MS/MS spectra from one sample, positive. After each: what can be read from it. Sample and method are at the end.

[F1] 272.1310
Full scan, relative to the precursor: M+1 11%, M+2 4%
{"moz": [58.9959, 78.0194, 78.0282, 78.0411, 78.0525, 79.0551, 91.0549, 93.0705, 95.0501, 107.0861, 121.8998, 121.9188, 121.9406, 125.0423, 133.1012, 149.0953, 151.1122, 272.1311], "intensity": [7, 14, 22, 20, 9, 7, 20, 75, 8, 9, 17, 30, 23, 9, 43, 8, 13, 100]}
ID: No annotation. Retention 172 s.

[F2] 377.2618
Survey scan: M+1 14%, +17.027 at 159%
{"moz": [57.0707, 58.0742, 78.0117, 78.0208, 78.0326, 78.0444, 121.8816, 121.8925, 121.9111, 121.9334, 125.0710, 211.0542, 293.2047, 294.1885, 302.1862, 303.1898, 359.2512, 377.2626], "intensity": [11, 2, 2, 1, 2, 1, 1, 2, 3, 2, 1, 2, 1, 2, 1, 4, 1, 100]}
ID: Composition C21H34N3O3+; not identified further. What was isolated is the M+1 isotope of that ion. Retention 153 s.

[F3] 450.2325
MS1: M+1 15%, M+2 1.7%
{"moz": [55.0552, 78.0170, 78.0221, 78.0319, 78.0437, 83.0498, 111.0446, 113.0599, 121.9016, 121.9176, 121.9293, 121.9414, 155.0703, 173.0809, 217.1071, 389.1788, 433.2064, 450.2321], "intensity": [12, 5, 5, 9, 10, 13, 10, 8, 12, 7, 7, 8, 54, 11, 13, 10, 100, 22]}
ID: Tentative composition C20H36NO10+. The call may need more than this one scan. Retention 15 s.

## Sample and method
Species: Mus musculus
Mass spectrometer: Thermo Q Exactive HF hybrid Orbitrap
Preparation in this study: Cell pellets extracted with 80% methanol plus amino acid standards, bead homogenized, dried, reconstituted in water; ZIC-pHILIC column, Q Exactive HF, polarity switching data-dependent acquisition.
Study design: Mouse pancreatic cancer cells were treated with the glutamine antagonist DON, its pro-drug DRP-104, or vehicle to study effects on cellular metabolism. The design compares treated and vehicle cells by untargeted HILIC LC-MS metabolomics.
Sample metadata: treatment: DRP-104 (sirpiglenastat, DON pro-drug); material: cultured cells; chromatography: HILIC; SeQuant ZIC- pHILIC (150 x 2.1mm, 5um)
Title: Targeting Pancreatic Cancer Metabolic Dependencies through Glutamine Antagonism.
